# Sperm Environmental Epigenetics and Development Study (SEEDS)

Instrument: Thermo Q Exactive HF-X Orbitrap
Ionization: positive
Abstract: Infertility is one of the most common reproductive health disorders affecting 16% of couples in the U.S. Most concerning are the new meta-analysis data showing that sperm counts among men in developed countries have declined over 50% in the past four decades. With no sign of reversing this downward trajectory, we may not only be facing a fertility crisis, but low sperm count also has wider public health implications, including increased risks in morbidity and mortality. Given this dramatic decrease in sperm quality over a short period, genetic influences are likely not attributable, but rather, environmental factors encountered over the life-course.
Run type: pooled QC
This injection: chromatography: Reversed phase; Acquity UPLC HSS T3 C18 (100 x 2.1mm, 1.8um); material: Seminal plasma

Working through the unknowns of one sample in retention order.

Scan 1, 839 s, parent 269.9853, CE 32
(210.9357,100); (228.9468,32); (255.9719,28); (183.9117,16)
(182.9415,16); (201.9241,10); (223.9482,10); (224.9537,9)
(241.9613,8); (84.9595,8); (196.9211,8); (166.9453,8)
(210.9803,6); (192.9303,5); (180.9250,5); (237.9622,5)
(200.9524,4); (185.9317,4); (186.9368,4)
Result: Reads as inorganic or metal-containing ion.

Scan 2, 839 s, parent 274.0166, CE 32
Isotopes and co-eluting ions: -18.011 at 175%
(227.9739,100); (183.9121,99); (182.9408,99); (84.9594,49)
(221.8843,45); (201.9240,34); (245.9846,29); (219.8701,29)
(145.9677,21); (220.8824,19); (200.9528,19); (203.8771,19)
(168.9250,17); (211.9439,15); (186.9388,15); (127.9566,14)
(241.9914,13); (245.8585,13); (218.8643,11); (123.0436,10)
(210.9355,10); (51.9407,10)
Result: Reads as inorganic or metal-containing ion.

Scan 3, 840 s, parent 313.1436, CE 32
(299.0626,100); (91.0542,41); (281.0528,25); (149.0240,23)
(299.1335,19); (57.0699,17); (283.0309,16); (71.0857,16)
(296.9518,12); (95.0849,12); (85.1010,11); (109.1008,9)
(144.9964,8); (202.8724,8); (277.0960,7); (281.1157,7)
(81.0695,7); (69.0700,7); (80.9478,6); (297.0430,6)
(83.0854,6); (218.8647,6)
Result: Small ions: 109.1008 C8H13+, 91.0542 C7H7+, 85.1010 C6H13+, 83.0854 C6H11+, 81.0695 C6H9+, 71.0857 C5H11+, 69.0700 C5H9+, 57.0699 C4H9+. Commonly read as 91.0542 (benzyl or tropylium), though other structures fit. The spectrum may be mixed.

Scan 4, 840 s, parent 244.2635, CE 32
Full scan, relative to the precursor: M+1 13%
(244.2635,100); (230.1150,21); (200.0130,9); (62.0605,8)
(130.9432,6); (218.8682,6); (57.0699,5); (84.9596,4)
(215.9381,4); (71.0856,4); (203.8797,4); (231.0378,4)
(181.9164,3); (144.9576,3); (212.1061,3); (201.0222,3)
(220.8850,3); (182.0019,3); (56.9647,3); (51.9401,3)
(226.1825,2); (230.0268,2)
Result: Ion formula C15H34NO+; adduct and structure open. A better scan would help confirm this.

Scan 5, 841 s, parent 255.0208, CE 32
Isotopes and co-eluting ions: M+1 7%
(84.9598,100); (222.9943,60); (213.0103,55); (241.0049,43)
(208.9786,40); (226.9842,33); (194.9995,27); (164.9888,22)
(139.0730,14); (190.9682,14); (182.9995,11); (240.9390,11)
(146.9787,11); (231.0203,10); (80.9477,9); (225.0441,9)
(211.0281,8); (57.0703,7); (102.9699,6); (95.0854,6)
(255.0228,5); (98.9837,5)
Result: Probably not a sample metabolite as such: calcium adduct ion, CaC6H15O6S+.

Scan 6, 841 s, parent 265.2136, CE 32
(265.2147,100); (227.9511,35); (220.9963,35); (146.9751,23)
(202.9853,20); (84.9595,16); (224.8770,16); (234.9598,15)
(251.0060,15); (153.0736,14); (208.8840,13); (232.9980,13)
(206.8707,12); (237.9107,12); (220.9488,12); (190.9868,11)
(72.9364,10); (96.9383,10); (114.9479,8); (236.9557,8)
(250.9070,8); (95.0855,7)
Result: No annotation. The spectrum may be mixed.

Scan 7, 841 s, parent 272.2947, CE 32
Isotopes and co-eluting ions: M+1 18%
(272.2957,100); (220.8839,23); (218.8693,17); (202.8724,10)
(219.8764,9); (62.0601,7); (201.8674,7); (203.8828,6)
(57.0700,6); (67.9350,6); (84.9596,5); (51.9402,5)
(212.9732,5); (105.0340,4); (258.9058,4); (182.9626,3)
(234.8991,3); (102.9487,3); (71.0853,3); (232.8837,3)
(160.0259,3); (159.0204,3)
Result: Ion formula probably C17H38NO+. The call may need more than this one scan.

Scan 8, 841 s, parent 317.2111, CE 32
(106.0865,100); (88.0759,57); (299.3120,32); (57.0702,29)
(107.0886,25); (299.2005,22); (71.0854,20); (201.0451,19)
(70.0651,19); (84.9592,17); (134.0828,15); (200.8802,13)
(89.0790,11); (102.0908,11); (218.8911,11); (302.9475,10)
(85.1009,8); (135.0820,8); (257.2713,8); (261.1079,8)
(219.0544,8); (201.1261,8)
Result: Small ions: 106.0865 C4H12NO2+, 88.0759 C4H10NO+, 85.1009 C6H13+, 71.0854 C5H11+, 70.0651 C4H8N+, 57.0702 C4H9+. Commonly read as 70.0651 (proline immonium), though other structures fit. The spectrum may be mixed.

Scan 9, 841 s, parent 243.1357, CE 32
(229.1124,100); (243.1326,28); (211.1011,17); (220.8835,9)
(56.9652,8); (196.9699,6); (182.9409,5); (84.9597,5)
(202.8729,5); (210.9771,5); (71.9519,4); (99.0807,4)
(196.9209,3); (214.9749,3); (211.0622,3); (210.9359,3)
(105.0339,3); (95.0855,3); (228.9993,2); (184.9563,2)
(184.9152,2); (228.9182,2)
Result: Ion formula C14H20NaO2+; adduct and structure open. Another ion of the same compound would help confirm this. Some main peaks are unassigned, so the spectrum may be mixed. The spectrum may be mixed.

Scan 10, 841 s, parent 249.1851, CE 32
(249.1852,100) C16H25O2+ precursor; (193.1223,36) C12H17O2+ from *c1cc(C(C)=O)cc(C(C)(C)C)c1O; (220.9064,9); (202.8957,7)
(188.9683,7); (137.0597,6) C8H9O2+ (C8H16 lost); (57.0703,5) C4H9+ from *C(C)(C)C; (202.9830,4)
(170.9577,4); (174.9014,3); (206.9787,3); (156.8909,3)
(220.9940,3); (90.9870,3); (58.9607,2); (192.9105,2)
(76.9708,2); (99.0804,2) C6H11O+ (C10H14O lost); (184.8867,2); (80.9479,2)
(152.9484,2); (139.0735,2)
Result: [M+H]+ of C16H24O2, probably 3',5'-Bis(tert-butyl)-4'-hydroxyacetophenone, CC(=O)c1cc(C(C)(C)C)c(O)c(C(C)(C)C)c1. The spectrum may be mixed.
Ranked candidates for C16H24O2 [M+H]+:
  3',5'-Bis(tert-butyl)-4'-hydroxyacetophenone, CC(=O)c1cc(C(C)(C)C)c(O)c(C(C)(C)C)c1: 71%
  other: 29%

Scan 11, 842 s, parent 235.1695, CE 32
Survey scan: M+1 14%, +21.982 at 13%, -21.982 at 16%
(235.1698,100) C15H23O2+ precursor; (179.1069,17) C11H15O2+ (C4H8 lost); (57.0702,9) C4H9+ (C11H14O2 lost); (206.9285,2)
(207.0547,2); (106.9635,2); (84.9595,1); (189.0438,1)
(158.9044,1); (123.0436,1) C7H7O2+ (C8H16 lost); (140.8954,1); (176.9166,1)
(163.0271,1); (104.9483,1); (221.0315,1); (220.9505,1)
(188.9135,1); (145.0182,1); (69.0686,1)
Result: Ion formula C15H23O2+; adduct and structure open. A better scan would help confirm this.
Ranked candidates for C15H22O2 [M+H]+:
  Petasol, C=C(C)C1CC2(C)C(=CC1=O)CCC(O)C2C: 13%
  3,5-Ditert-butyl-4-hydroxybenzaldehyde, CC(C)(C)c1cc(C=O)cc(C(C)(C)C)c1O: 5%
  other: 82%

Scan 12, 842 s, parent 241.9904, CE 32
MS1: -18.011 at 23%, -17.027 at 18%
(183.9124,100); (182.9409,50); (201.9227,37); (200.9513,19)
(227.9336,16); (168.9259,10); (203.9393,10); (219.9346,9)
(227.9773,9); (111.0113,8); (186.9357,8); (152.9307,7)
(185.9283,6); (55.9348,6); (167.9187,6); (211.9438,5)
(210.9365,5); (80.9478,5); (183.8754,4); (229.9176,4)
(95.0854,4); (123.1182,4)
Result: Reads as inorganic or metal-containing ion.

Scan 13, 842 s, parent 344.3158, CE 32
(255.2317,100) C16H31O2+ (C4H11NO lost); (296.9533,13); (278.9415,6); (202.8725,5)
(297.8759,5); (315.8900,5); (88.0767,4) C4H10NO+; (57.0703,4)
(106.0863,4); (80.9482,4); (314.9631,3); (71.0856,3)
(218.0007,3); (199.9815,3); (104.9012,3); (316.7176,3)
Result: Ion formula C20H42NO3+; adduct and structure open. A better scan would help confirm this. The spectrum may be mixed.

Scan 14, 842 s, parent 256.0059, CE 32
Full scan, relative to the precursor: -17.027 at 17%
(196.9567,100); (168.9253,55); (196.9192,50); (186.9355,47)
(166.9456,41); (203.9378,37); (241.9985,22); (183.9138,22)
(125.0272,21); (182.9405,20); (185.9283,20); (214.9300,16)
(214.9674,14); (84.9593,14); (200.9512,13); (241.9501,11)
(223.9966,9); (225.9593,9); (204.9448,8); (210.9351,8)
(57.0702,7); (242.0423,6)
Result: Reads as inorganic or metal-containing ion.

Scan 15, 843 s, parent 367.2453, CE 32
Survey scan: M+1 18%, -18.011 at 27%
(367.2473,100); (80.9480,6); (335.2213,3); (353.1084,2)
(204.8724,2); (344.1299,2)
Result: Ion formula probably C19H36NaO5+.
